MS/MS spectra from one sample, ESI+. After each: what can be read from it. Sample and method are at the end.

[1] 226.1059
strong (>30%): 108.0424 [C6H6NO+]
medium (5-30%): 83.0481 [C5H7O+] 84.0788 [C5H10N+] 96.0429 [C5H6NO+] 112.0482 124.0735 [C7H10NO+] 126.0529 [C6H8NO2+] 135.0889 137.1065 178.0881 180.1002 [C10H14NO2+ (loss of CH2O2)] 208.0958 [C11H14NO3+ (loss of H2O)] 224.1259 226.1061 [precursor]
Result: C11H16NO4+; most likely C11H15NO4 as [M+H]+. No structure assigned. Estimated probability 0.77. RT 0.4 min.

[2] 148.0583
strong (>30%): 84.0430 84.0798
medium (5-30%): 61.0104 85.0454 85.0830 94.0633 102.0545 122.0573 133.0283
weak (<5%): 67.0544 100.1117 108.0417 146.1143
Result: By mass alone: 102.0545 C4H8NO2+, 84.0430 C4H6NO+. Often a marker: 84.0430 (glutamate or glutamine fragment); isomers are possible. Formula: undetermined. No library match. RT 0.4 min.

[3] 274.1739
strong (>30%): 84.0798 [C5H10N+] 86.0946 [C5H12N+] 116.0686 [C5H10NO2+] 129.1001 [C6H13N2O+] 130.0836 [C6H12NO2+] 153.0639 157.1317 [C8H17N2O+]
medium (5-30%): 70.0641 [C4H8N+] 72.0792 [C4H10N+] 84.0410 91.0520 [C7H7+] 120.0779 136.0751 [C8H10NO+] 231.0756
Result: Ion formula probably C12H24N3O4+. A better scan would help confirm this. Estimated probability 0.72. RT 0.6 min.

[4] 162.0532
strong (>30%): 89.0365 [C7H5+ (loss of C2H3NO2)] 103.0524 [C8H7+ (loss of CHNO2)] 116.0467 120.0790 144.0427 [C9H6NO+ (loss of H2O)]
medium (5-30%): 91.0513 100.0751 106.0641 [C7H8N+ (loss of C2O2)] 107.0475 [C7H7O+ (loss of C2HNO)] 117.0512 133.0480 134.0565 145.0430 162.0533 [precursor]
Result: Ion formula probably C9H8NO2+. Possibly formed in the source. Estimated probability 0.81. RT 0.7 min.

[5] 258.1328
strong (>30%): 84.0426 [C4H6NO+] 84.0792 [C5H10N+] 86.0952 [C5H12N+] 126.0523 132.1005 [C6H14NO2+] 194.1155 [C11H16NO2+ (loss of CH2O2 + H2O)] 210.1120 256.1178
medium (5-30%): 70.0635 [C4H8N+] 101.0584 [C5H9O2+] 124.0854 128.0674 129.0999 167.0846
Result: Ion formula probably C12H20NO5+. Class: Carboxylic acids and derivatives. Estimated probability 0.54. RT 0.7 min.

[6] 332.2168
strong (>30%): 86.0948 [C5H12N+] 149.0586 [C9H9O2+] 185.1638 [C10H21N2O+]
medium (5-30%): 72.0808 [C4H10N+] 84.0802 [C5H10N+] 110.0691 [C5H8N3+] 116.0681 [C5H10NO2+] 123.0412 [C5H5N3O+•] 129.0997 [C6H13N2O+] 136.0733 [C8H10NO+] 152.0679 [C8H10NO2+] 166.0836 [C9H12NO2+] 187.1066 [C8H15N2O3+] 223.0415
Result: Ion formula probably C15H30N3O5+. Estimated probability 0.52. RT 0.7 min.
Structure candidates for C15H29N3O5 [M+H]+, most likely first: Leu-Val-Thr, CC(C)CC(N)C(=O)NC(C(=O)NC(C(=O)O)C(C)O)C(C)C (0.10); Ile-Ser-Ile, CCC(C)C(N)C(=O)NC(CO)C(=O)NC(C(=O)O)C(C)CC (0.06); Ser-Ile-Ile, CCC(C)C(NC(=O)C(NC(=O)C(N)CO)C(C)CC)C(=O)O (0.06); something else (0.78)

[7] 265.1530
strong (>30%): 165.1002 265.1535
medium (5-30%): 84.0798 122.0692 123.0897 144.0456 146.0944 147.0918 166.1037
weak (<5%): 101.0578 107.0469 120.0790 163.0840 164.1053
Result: By mass alone: 146.0944 C10H12N+, 84.0798 C5H10N+. Ranked ion formulas (unconfirmed): C14H21N2O3+ (64% of fragment height). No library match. RT 0.8 min.

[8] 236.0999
strong (>30%): 120.0796 137.1055 [C8H13N2+ (loss of CH2NNaO3)] 150.0637 [C7H8N3O+ (loss of C2H7NaO2)] 218.0894
medium (5-30%): 114.0526 [C5H8NO2+] 121.0641 [C8H9O+] 132.0780 [C7H11NNa+] 146.0579 [C9H8NO+ (loss of H7N2NaO2)] 149.0557 [C7H10NaO2+ (loss of C2H5N3O)] 162.0622 [C6H9N3NaO+ (loss of C3H6O2)] 190.0923 [C8H13N3NaO+ (loss of CH2O2)] 192.0671 200.0787 236.1003 [precursor]
Result: Ion formula probably C9H15N3NaO3+. Estimated probability 0.54. RT 1.0 min.

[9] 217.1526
strong (>30%): 124.1118 [C8H14N+ (loss of C2H7NO3)] 154.1211 [C9H16NO+ (loss of CH5NO2)]
medium (5-30%): 84.0795 [C5H10N+] 99.0791 [C6H11O+] 101.0704 [C4H9N2O+] 128.1065 [C7H14NO+ (loss of C3H7NO2)] 132.0771 137.0927 152.1045 [C9H14NO+ (loss of CH7NO2)] 155.1261 156.0994 [C8H14NO2+ (loss of C2H7NO)] 157.1029 172.1310 [C9H18NO2+ (loss of CH3NO)] 200.1255 [C10H18NO3+ (loss of NH3)]
Result: Ion formula probably C10H21N2O3+. A better scan would help confirm this. Estimated probability 0.72. RT 1.1 min.

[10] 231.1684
strong (>30%): 72.0797 [C4H10N+] 86.0945 [C5H12N+] 102.0533 [C4H8NO2+] 116.0676 118.0630 [C8H8N+] 146.0586
medium (5-30%): 70.0632 [C4H8N+] 74.0579 117.0728 129.0993 143.0683 [C7H11O3+ (loss of C4H12N2)] 144.0783 183.0874 188.0669
Result: C11H23N2O3+; most likely C11H22N2O3 as [M+H]+. No structure assigned. Class: Carboxylic acids and derivatives. A better scan would help confirm this. Estimated probability 0.74. RT 1.3 min.

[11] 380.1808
strong (>30%): 120.0793
medium (5-30%): 72.0797 [C4H10N+] 84.0800 [C5H10N+] 103.0519 [C8H7+] 110.0695 [C5H8N3+] 121.0839 126.0539 [C6H8NO2+] 166.0829 178.1324 [C10H16N3+] 189.0843 [C7H13N2O4+] 209.1297 [C16H17+] 219.1467 [C13H19N2O+] 223.1525 281.1162
Result: C18H26N3O6+; most likely C18H25N3O6 as [M+H]+. No structure assigned. Estimated probability 0.75. RT 1.4 min.
Structure candidates for C18H25N3O6 [M+H]+, most likely first: Val-Phe-Asp, CC(C)C(N)C(=O)NC(Cc1ccccc1)C(=O)NC(CC(=O)O)C(=O)O (0.14); something else (0.86)

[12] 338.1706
strong (>30%): 120.0778 129.0994 136.0733 [C8H10NO+] 221.1290 258.1210 [C14H16N3O2+ (loss of C2H8O3)] 276.1322 [C14H18N3O3+ (loss of C2H6O2)] 338.1674 [precursor]
medium (5-30%): 70.0640 [C4H8N+] 137.0749 222.1211 [C11H16N3O2+] 230.1246 [C13H16N3O+] 238.1152 [C11H16N3O3+] 246.1213 [C13H16N3O2+ (loss of C3H8O3)] 323.1682
Result: C16H24N3O5+; most likely C16H23N3O5 as [M+H]+. No structure assigned. Estimated probability 0.78. RT 1.4 min.
Structure candidates for C16H23N3O5 [M+H]+, most likely first: Tyr-Gly-Val, CC(C)C(NC(=O)CNC(=O)C(N)Cc1ccc(O)cc1)C(=O)O (0.07); Gly-Tyr-Val, CC(C)C(NC(=O)C(Cc1ccc(O)cc1)NC(=O)CN)C(=O)O (0.05); Gly-Val-Tyr, CC(C)C(NC(=O)CN)C(=O)NC(Cc1ccc(O)cc1)C(=O)O (0.04); something else (0.84)

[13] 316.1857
strong (>30%): 70.0638 [C4H8N+] 84.0797 [C5H10N+] 101.0585 [C5H9O2+] 110.0689 [C5H8N3+] 157.0976 173.1261 [C8H17N2O2+] 185.0822 [C12H11NO+•] 215.1374 [C10H19N2O3+] 216.1006 [C13H14NO2+] 229.1556 284.1248 285.1338
medium (5-30%): 72.0796 [C4H10N+] 129.0994
Result: C14H26N3O5+; most likely C14H25N3O5 as [M+H]+. No structure assigned. Estimated probability 0.74. RT 1.4 min.
Structure candidates for C14H25N3O5 [M+H]+, most likely first: Thr-Val-Pro, CC(C)C(NC(=O)C(N)C(C)O)C(=O)N1CCCC1C(=O)O (0.08); Ser-Ile-Pro, CCC(C)C(NC(=O)C(N)CO)C(=O)N1CCCC1C(=O)O (0.04); Leu-Ser-Pro, CC(C)CC(N)C(=O)NC(CO)C(=O)N1CCCC1C(=O)O (0.03); something else (0.85)

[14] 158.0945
strong (>30%): 143.0710 [C10H9N+•]
medium (5-30%): 115.0536 [C9H7+ (loss of C2H5N)] 117.0550 [C8H7N+•] 130.0626 [C9H8N+ (loss of C2H4)] 142.0629 [C10H8N+ (loss of CH4)] 144.0742 156.0800 158.0938 [precursor]
weak (<5%): 90.0446 91.0514 116.0580 146.0578
Result: C11H12N+; most likely C11H11N as [M+H]+. No structure assigned. Estimated probability 0.79. RT 1.8 min.

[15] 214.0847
strong (>30%): 167.0705 [C12H9N+•] 168.0784 [C12H10N+ (loss of CH2O2)]
medium (5-30%): 84.0798 112.0740 126.0885 128.0468 [C9H6N+ (loss of C4H6O2)] 129.1021 130.0639 [C9H8N+ (loss of C4H4O2)] 143.0748 144.0790 [C10H10N+ (loss of C3H2O2)] 154.0631 [C11H8N+ (loss of C2H4O2)] 169.0766 172.0733 [C11H10NO+ (loss of C2H2O)] 191.1147
Result: C13H12NO2+; most likely C13H11NO2 as [M+H]+. No structure assigned. Estimated probability 0.90. RT 1.8 min.
Structure candidates for C13H11NO2 [M+H]+, most likely first: 5-(1H-indol-3-yl)penta-2,4-dienoic acid, O=C(O)C=CC=Cc1c[nH]c2ccccc12 (0.07); 2-(3H-pyrrolo[1,2-a]indol-3-yl)acetic acid, O=C(O)CC1C=Cn2c1cc1ccccc12 (0.05); something else (0.88)

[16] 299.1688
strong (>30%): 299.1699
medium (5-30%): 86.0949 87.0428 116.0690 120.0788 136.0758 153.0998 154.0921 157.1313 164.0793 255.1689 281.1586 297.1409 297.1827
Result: By mass alone: 116.0690 C5H10NO2+, 87.0428 C4H7O2+, 86.0949 C5H12N+. Often a marker: 86.0949 (leucine or isoleucine immonium); isomers are possible. Ranked ion formulas (unconfirmed): C13H23N4O4+ (76% of fragment height). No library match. RT 1.9 min.

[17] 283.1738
strong (>30%): 116.0689 [C5H10NO2+] 120.0794
medium (5-30%): 84.0794 [C5H10N+] 86.0949 [C5H12N+] 89.0579 101.0574 106.0633 [C7H8N+] 110.0707 [C5H8N3+] 121.0806 129.1002 [C6H13N2O+] 134.0829 [C8H10N2+•] 137.1075 149.0678 281.1475
Result: Ion formula probably C13H23N4O3+. The call may need more than this one scan. Estimated probability 0.78. RT 2.0 min.

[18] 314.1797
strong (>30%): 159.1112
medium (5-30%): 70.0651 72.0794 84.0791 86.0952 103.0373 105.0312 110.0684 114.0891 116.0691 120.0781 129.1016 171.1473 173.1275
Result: By mass alone: 129.1016 C6H13N2O+, 103.0373 C4H7O3+, 86.0952 C5H12N+, 84.0791 C5H10N+, 72.0794 C4H10N+, 70.0651 C4H8N+. Often a marker: 86.0952 (leucine or isoleucine immonium), 84.0791 (lysine or pipecolate immonium); isomers are possible. Formula: undetermined. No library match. RT 2.0 min.

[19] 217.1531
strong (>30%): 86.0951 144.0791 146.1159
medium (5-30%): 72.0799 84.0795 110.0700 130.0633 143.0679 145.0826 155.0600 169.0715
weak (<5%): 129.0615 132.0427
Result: The ion is C10H21N2O3+. A better scan would help confirm this. RT 2.1 min.

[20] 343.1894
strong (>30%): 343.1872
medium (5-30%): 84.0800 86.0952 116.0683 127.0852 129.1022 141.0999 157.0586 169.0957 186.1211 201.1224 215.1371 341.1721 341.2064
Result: By mass alone: 116.0683 C5H10NO2+, 86.0952 C5H12N+, 84.0800 C5H10N+. Often a marker: 86.0952 (leucine or isoleucine immonium), 84.0800 (lysine or pipecolate immonium); isomers are possible. Formula: undetermined. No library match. RT 2.2 min.

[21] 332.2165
strong (>30%): 173.1267 [C8H17N2O2+] 187.1424 [C9H19N2O2+]
medium (5-30%): 72.0797 [C4H10N+] 74.0588 [C3H8NO+] 84.0792 [C5H10N+] 86.0951 [C5H12N+] 101.0693 [C4H9N2O+] 120.0788 121.0804 128.1054 [C7H14NO+] 129.1006 [C6H13N2O+] 142.1214 [C8H16NO+] 174.1298 275.1093
Result: C15H30N3O5+; most likely C15H29N3O5 as [M+H]+. No structure assigned. Estimated probability 0.97. RT 2.2 min.
Structure candidates for C15H29N3O5 [M+H]+, most likely first: Thr-Val-Ile, CCC(C)C(NC(=O)C(NC(=O)C(N)C(C)O)C(C)C)C(=O)O (0.19); Thr-Val-Leu, CC(C)CC(NC(=O)C(NC(=O)C(N)C(C)O)C(C)C)C(=O)O (0.17); something else (0.64)

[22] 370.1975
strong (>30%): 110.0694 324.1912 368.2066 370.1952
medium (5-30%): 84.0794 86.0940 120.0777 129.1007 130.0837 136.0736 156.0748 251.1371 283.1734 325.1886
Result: Mass differences fit CH2O2 to 324.1912. By mass alone: 84.0794 C5H10N+. Formula: undetermined. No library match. RT 2.2 min.

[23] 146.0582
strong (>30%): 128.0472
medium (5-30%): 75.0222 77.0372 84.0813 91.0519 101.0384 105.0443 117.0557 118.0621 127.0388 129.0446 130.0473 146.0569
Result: Mass differences fit H2O to 128.0472. By mass alone: 101.0384 C8H5+. Formula: undetermined. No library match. RT 2.5 min.

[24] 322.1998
strong (>30%): 204.1362 [C13H18NO+] 222.1472 [C13H20NO2+] 322.2000 [precursor]
medium (5-30%): 101.0583 [C5H9O2+] 110.0679 120.0792 136.0734 [C8H10NO+] 176.1411 [C12H18N+] 180.1005 [C10H14NO2+] 205.1373 223.1441 [C17H19+ (loss of CH9NO4)] 243.1494 248.1516 303.1696
Result: Ion formula probably C18H28NO4+. Estimated probability 0.66. RT 2.9 min.
Structure candidates for C18H27NO4 [M+H]+, most likely first: CCCCCCC1=CC(=NOC(=O)CCCOC)C(C)=CC1=O (0.11); something else (0.89)

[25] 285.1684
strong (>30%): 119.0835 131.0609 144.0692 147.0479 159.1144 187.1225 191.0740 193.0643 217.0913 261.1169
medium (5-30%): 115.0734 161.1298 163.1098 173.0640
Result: Formula: undetermined. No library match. RT 3.0 min.

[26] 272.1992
strong (>30%): 147.0780 [C10H11O+] 182.0938 213.1256 [C15H17O+ (loss of C3H9N)] 215.1418 [C15H19O+ (loss of C3H7N)] 272.1990 [precursor]
medium (5-30%): 110.0685 115.0516 144.0795 [C10H10N+] 165.0686 167.0724 171.0796 [C12H11O+] 180.0780 210.0886 216.1420
Result: [M+H]+ of C18H25NO; best candidate, uncertain: Dextromethorphan, COc1ccc2c(c1)C13CCCCC1C(C2)N(C)CC3. Class: Morphinans. Estimated probability 0.64. RT 3.5 min.
Structure candidates for C18H25NO [M+H]+, most likely first: Dextromethorphan, COc1ccc2c(c1)C13CCCCC1C(C2)N(C)CC3 (0.64); CN1CCC23CCCCC2(C)C1Cc1ccc(O)cc13 (0.04); Cc1cc2c(cc1O)C13CCCCC1C(C2)N(C)CC3 (0.04); Cc1cc(O)cc2c1CC1C3CCCCC23CCN1C (0.04); something else (0.24)

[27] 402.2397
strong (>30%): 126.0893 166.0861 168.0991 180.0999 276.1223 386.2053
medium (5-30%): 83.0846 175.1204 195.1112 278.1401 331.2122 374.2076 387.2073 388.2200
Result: By mass alone: 83.0846 C6H11+. Ranked ion formulas (unconfirmed): C19H36N3O4S+ (86% of fragment height). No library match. RT 3.7 min.

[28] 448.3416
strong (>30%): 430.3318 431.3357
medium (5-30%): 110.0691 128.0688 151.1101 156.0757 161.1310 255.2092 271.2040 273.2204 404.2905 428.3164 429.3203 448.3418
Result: The ion is C27H46NO4+. RT 3.9 min.

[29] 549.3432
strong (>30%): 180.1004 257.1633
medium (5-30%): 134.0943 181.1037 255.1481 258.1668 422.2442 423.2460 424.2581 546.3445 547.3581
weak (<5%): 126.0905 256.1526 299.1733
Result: Ranked ion formulas (unconfirmed): C32H45N4O4+ (84% of fragment height). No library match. RT 4.6 min.

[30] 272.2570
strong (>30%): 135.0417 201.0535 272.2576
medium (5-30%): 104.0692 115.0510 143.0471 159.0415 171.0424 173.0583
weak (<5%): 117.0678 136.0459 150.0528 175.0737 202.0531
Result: Ion formula probably C16H34NO2+. The call may need more than this one scan. Some main peaks are unassigned, so the spectrum may be mixed. RT 4.6 min.

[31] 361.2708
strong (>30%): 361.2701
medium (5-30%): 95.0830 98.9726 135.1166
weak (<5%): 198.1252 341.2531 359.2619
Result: The ion is C21H38NaO3+. This ion alone may not settle the call. RT 6.3 min.

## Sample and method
Sample origin: Homo sapiens
Mass spectrometer: maXis
Preparation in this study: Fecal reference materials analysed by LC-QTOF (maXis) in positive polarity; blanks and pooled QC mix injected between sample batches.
Material: homogenized human fecal material
Method: positive polarity, maXis Q-TOF
Data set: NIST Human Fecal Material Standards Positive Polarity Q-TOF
